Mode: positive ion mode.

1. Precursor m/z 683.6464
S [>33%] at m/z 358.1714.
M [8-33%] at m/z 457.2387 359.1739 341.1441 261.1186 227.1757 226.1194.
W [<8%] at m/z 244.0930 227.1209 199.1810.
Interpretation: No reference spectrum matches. Candidate ion formulas, none certain: C45H83N2O2+, score 0.09. Eluted at 216 s.

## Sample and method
Sample origin: Sorangium cellulosum
Acquired on: maXis 4G
Sample: medium: A medium; strain: So ce38; extract: culture extract; method: auto-MS2
Dataset: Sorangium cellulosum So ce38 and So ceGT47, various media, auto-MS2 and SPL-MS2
